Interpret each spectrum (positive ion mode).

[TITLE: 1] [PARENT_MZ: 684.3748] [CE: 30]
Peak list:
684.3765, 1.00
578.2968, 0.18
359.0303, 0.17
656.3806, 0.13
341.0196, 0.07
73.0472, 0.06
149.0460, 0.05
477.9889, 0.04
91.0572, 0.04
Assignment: Tentatively CCC(C)C1NC(=O)C2C(CCN2C(=O)C(CC(C)C)NC(=O)C(Cc2ccccc2)N(C)C)Oc2ccc(c(OC)c2)C=CNC1=O or a related isomer (C37H51N5O6, [M+Na]+). Likely class: Carboxylic acids and derivatives. This ion alone may not settle the call. Estimated probability 0.51. RT 4.9 min.
Peaks: 684.3765 C37H51N5NaO6+ (precursor); 656.3806 C36H51N5NaO5+; 578.2968 C29H41N5NaO6+; 149.0460 C6H5N4O+

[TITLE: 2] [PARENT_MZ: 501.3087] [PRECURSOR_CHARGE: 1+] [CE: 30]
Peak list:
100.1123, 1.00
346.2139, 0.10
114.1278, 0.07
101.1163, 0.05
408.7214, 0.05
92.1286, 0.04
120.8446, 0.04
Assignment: Small ions: 114.1278 C7H16N+, 100.1123 C6H14N+. Candidate ion formulas, none certain: C27H41N4O5+ 0.25. RT 4.6 min.

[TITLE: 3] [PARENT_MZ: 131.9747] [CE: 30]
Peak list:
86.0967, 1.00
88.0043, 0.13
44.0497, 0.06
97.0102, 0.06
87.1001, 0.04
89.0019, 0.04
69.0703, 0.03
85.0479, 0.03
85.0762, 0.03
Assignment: Unknown. The spectrum may be mixed. RT 4.3 min.

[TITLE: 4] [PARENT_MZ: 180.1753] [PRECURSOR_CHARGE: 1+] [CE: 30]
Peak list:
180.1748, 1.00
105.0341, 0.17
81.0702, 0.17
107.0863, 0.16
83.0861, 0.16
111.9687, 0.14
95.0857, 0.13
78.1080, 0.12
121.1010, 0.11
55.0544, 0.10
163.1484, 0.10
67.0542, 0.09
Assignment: Ion formula C12H22N+; adduct and structure open. Possibly formed in the source. Estimated probability 0.98. RT 5.0 min.
Peaks: 180.1748 C12H22N+ (precursor); 163.1484 C12H19+; 121.1010 C9H13+; 107.0863 C8H11+; 95.0857 C7H11+; 83.0861 C6H11+; 81.0702 C6H9+; 67.0542 C5H7+; 55.0544 C4H7+

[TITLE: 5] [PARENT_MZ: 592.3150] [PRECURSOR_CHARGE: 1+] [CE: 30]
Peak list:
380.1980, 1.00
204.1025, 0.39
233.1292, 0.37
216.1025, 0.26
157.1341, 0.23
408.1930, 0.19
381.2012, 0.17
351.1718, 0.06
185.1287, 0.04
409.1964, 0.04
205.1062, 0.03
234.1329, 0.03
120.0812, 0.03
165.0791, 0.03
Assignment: Tentatively Nummularine B, CNC(C)C(=O)NC(C(=O)N1CCC2Oc3ccc(OC)c(c3)C=CNC(=O)C(Cc3ccccc3)NC(=O)C21)C(C)C or a related isomer (C32H41N5O6, [M+H]+). Estimated probability 0.51. RT 4.6 min.
Chance of each structure for C32H41N5O6 [M+H]+: Nummularine B, CNC(C)C(=O)NC(C(=O)N1CCC2Oc3ccc(OC)c(c3)C=CNC(=O)C(Cc3ccccc3)NC(=O)C21)C(C)C 0.11; CNC(C)C(=O)NC(C(=O)N1CCC2Oc3ccc(c(OC)c3)C=CNC(=O)C(Cc3ccccc3)NC(=O)C21)C(C)C 0.03; none of these 0.86
Peaks: 408.1930 C23H26N3O4+; 380.1980 C22H26N3O3+; 351.1718 C21H23N2O3+; 233.1292 C13H17N2O2+; 216.1025 C13H14NO2+; 204.1025 C12H14NO2+; 185.1287 C9H17N2O2+; 157.1341 C8H17N2O+

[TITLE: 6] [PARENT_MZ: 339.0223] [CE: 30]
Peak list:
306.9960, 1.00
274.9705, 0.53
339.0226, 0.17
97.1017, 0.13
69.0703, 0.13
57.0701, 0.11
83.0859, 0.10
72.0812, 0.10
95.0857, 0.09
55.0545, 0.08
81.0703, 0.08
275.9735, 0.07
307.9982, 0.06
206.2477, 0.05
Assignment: Mass differences fit CH4O to 306.9960. Small ions: 97.1017 C7H13+, 95.0857 C7H11+, 83.0859 C6H11+, 81.0703 C6H9+, 72.0812 C4H10N+, 69.0703 C5H9+, 57.0701 C4H9+, 55.0545 C4H7+. Candidate ion formulas, none certain: C12H11N4O4S2+ 0.24. RT 5.3 min.

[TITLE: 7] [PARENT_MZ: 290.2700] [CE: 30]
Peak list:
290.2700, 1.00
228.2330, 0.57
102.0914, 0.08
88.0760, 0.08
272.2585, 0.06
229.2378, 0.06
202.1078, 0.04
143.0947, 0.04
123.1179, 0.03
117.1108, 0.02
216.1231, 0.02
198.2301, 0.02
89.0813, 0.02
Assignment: Likely formula C16H35NO3 ([M+H]+, ion C16H36NO3+). Estimated probability 0.78. RT 4.8 min.
Chance of each structure for C16H35NO3 [M+H]+: N,N-bis(2-hydroxyethyl)dodecan-1-amine oxide, CCCCCCCCCCCC[N+]([O-])(CCO)CCO 0.23; 2-[decyl-[2-(2-hydroxyethoxy)ethyl]amino]ethanol, CCCCCCCCCCN(CCO)CCOCCO 0.21; 1-[bis(2-hydroxyethyl)amino]dodecan-2-ol, CCCCCCCCCCC(O)CN(CCO)CCO 0.05; none of these 0.51
Peaks: 290.2700 C16H36NO3+ (precursor); 272.2585 C16H34NO2+; 228.2330 C14H30NO+; 123.1179 C9H15+; 102.0914 C5H12NO+; 88.0760 C4H10NO+

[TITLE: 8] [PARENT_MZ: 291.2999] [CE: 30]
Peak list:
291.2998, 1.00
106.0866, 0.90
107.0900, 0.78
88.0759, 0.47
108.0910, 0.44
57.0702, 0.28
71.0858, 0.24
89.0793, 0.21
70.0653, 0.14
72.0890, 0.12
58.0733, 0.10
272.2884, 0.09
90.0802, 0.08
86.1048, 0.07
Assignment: Small ions: 106.0866 C4H12NO2+, 88.0759 C4H10NO+, 71.0858 C5H11+, 70.0653 C4H8N+, 57.0702 C4H9+. Commonly read as 70.0653 (proline immonium), though other structures fit. RT 5.3 min.

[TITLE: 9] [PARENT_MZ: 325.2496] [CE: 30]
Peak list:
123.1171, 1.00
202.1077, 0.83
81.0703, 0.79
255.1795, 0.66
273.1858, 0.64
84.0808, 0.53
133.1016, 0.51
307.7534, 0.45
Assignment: Best ion formula, uncertain: C18H33N2O3+. Estimated probability 0.75. RT 4.8 min.
Peaks: 133.1016 C10H13+; 123.1171 C9H15+; 84.0808 C5H10N+; 81.0703 C6H9+

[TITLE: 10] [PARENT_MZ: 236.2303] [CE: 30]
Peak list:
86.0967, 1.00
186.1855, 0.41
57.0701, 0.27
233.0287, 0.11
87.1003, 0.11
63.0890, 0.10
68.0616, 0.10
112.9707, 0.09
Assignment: No confident match or formula. The spectrum may be mixed. RT 4.7 min.

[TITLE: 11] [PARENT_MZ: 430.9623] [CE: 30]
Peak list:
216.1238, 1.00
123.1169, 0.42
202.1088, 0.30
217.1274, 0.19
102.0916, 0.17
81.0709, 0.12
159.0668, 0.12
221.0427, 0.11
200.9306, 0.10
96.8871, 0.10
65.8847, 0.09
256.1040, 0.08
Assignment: Small ions: 159.0668 C8H7N4+, 123.1169 C9H15+, 102.0916 C5H12NO+. The spectrum may be mixed. RT 4.2 min.

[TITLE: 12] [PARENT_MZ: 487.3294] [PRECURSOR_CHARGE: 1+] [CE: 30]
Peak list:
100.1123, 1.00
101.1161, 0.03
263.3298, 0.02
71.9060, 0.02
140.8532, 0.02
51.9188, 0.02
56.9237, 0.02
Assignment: Small ions: 100.1123 C6H14N+. Candidate ion formulas, none certain: C27H43N4O4+ 0.11. RT 4.4 min.

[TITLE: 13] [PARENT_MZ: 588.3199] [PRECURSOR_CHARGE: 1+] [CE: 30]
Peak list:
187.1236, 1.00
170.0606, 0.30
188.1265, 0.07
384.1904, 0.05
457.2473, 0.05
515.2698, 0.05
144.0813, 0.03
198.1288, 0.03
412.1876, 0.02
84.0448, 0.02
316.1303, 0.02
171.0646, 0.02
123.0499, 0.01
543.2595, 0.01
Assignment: Likely formula C33H41N5O5 ([M+H]+, ion C33H42N5O5+). Estimated probability 0.90. RT 4.8 min.
Chance of each structure for C33H41N5O5 [M+H]+: COc1ccc2cc1C=CNC(=O)C(CC(C)C)NC(=O)C1C(CCN1C(=O)C(Cc1c[nH]c3ccccc13)N(C)C)O2 0.07; CCC(C)C1NC(=O)C2C(CCN2C(=O)C(Cc2c[nH]c3ccccc23)N(C)C)Oc2ccc(OC)c(c2)C=CNC1=O 0.05; none of these 0.88
Peaks: 457.2473 C24H33N4O5+; 187.1236 C12H15N2+; 170.0606 C11H8NO+

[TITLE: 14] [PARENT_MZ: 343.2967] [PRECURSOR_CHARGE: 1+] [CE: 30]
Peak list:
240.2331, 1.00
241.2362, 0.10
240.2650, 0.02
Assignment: Ion formula C19H39N2O3+; adduct and structure open. Estimated probability 1.00. RT 5.3 min.
Peaks: 240.2331 C15H30NO+

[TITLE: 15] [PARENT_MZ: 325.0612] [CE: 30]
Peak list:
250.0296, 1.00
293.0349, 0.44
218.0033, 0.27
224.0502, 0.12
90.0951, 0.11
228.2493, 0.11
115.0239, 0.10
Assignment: Mass differences fit CH4O to 293.0349, C2H5NO2 to 250.0296. Candidate ion formulas, none certain: C12H13N4O5S+ 0.53. The first would be C12H12N4O5S as [M+H]+. Assuming C12H13N4O5S+: fragments: 293.0349 C11H9N4O4S+, 250.0296 C10H8N3O3S+, 224.0502 C9H10N3O2S+. RT 5.2 min.

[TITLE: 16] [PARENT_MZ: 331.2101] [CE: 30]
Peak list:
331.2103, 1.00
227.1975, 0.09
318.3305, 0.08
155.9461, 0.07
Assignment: Ion formula C15H32NaO6+; adduct and structure open. This ion alone may not settle the call. RT 4.6 min.

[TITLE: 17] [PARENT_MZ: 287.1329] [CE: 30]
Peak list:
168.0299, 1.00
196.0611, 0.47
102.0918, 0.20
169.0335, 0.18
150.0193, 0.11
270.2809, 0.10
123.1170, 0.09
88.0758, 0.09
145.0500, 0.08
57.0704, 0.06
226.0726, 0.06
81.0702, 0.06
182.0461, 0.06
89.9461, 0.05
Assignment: Likely formula C13H19NO6 ([M+H]+, ion C13H20NO6+). The selected precursor is its M+1 isotope peak. Estimated probability 0.75. RT 4.7 min.

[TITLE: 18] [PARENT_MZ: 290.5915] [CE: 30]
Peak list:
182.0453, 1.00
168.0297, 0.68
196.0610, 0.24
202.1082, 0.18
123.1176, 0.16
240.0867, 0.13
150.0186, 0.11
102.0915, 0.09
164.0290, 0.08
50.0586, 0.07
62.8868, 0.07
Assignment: No confident match or formula. The spectrum may be mixed. RT 4.4 min.

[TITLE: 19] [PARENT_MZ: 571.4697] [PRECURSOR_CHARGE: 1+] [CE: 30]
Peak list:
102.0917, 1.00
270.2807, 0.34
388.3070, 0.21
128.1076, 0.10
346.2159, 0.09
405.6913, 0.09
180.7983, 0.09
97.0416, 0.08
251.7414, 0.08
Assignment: Best ion formula, uncertain: C32H63N2O6+. Estimated probability 0.51. RT 4.7 min.
Peaks: 388.3070 C21H42NO5+; 270.2807 C17H36NO+; 128.1076 C7H14NO+; 102.0917 C5H12NO+

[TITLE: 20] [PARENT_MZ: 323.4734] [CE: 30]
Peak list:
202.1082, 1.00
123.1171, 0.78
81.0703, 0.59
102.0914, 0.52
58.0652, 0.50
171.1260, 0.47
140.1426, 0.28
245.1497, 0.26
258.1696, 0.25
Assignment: Small ions: 123.1171 C9H15+, 102.0914 C5H12NO+, 81.0703 C6H9+, 58.0652 C3H8N+. The spectrum may be mixed. RT 4.6 min.

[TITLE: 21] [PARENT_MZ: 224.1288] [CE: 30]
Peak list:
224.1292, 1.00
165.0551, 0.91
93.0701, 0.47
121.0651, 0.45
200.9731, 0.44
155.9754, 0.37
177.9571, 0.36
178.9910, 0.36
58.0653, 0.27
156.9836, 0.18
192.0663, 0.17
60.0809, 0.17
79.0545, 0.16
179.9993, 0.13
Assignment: Best ion formula, uncertain: C12H18NO3+. Estimated probability 0.76. The spectrum may be mixed. RT 5.2 min.
Peaks: 224.1292 C12H18NO3+ (precursor); 165.0551 C9H9O3+; 121.0651 C8H9O+; 93.0701 C7H9+; 79.0545 C6H7+; 60.0809 C3H10N+; 58.0653 C3H8N+

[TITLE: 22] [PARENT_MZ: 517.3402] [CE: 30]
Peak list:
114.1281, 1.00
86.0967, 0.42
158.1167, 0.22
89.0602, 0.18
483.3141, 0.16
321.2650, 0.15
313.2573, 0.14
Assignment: Likely formula C28H44N4O5 ([M+H]+, ion C28H45N4O5+). Estimated probability 0.78. RT 4.5 min.
Peaks: 114.1281 C7H16N+; 86.0967 C5H12N+

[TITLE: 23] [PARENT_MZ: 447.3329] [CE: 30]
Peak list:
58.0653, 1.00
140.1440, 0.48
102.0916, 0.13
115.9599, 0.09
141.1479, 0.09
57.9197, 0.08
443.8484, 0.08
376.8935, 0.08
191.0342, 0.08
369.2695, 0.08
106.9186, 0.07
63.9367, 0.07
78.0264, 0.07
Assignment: Small ions: 140.1440 C9H18N+, 102.0916 C5H12NO+, 58.0653 C3H8N+. RT 4.6 min.

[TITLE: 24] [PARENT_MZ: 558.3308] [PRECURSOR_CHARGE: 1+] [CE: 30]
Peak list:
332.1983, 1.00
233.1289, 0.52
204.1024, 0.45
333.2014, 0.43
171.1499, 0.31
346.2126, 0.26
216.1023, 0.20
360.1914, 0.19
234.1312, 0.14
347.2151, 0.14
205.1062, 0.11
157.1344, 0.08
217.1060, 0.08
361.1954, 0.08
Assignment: Small ions: 171.1499 C9H19N2O+, 157.1344 C8H17N2O+. RT 4.5 min.

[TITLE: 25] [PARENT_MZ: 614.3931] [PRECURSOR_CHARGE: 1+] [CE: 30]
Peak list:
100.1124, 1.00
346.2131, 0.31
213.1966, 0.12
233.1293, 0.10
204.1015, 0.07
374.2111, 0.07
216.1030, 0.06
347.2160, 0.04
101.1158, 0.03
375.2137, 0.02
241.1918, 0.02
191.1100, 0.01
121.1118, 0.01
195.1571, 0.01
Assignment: Tentatively CCC(C)C1NC(=O)C2C(CCN2C(=O)C(NC(=O)C(CC(C)C)NC)C(C)CC)Oc2ccc(OC)c(c2)C=CNC1=O or a related isomer (C33H51N5O6, [M+H]+). Estimated probability 0.51. RT 4.8 min.
Peaks: 346.2131 C19H28N3O3+; 233.1293 C13H17N2O2+; 216.1030 C13H14NO2+; 213.1966 C12H25N2O+; 100.1124 C6H14N+

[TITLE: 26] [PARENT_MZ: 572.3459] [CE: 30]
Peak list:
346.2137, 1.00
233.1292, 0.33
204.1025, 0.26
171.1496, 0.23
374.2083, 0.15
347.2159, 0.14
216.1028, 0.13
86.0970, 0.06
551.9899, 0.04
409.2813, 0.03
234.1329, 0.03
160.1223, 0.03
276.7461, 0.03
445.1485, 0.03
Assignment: Small ions: 171.1496 C9H19N2O+, 86.0970 C5H12N+. Candidate ion formulas, none certain: C30H46N5O6+ 0.16. RT 4.6 min.

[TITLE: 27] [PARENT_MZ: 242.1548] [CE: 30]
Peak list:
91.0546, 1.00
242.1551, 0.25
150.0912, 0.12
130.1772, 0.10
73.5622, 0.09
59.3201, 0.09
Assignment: Ion formula C16H20NO+; adduct and structure open. Estimated probability 1.00. RT 4.1 min.
Peaks: 242.1551 C16H20NO+ (precursor); 150.0912 C9H12NO+; 91.0546 C7H7+

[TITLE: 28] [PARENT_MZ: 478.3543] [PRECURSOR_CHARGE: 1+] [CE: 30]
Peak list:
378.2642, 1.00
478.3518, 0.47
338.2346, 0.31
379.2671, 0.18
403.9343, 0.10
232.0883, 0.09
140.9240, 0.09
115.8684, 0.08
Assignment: Candidate ion formulas, none certain: C28H48NO5+ 0.80. The first would be C28H47NO5 as [M+H]+. Assuming C28H48NO5+: fragment formulas: 378.2642 C22H36NO4+, 338.2346 C19H32NO4+. RT 5.1 min.

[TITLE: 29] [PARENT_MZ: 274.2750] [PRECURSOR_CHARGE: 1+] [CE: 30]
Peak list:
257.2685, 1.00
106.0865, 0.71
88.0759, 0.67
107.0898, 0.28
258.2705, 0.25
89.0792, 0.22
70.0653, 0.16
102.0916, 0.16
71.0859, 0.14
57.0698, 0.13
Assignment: Ion formula C16H36NO2+; adduct and structure open. Estimated probability 1.00. RT 5.1 min.
Peaks: 71.0859 C5H11+; 57.0698 C4H9+

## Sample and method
Organism: Acinetobacter johnsonii
Acquired on: Thermo Orbitrap Exploris 120
Group: psychrophile
Strain: isolate F22
Method: positive ion mode
Treatment: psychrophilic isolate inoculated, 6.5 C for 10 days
Material: sterilized milk culture
Sample: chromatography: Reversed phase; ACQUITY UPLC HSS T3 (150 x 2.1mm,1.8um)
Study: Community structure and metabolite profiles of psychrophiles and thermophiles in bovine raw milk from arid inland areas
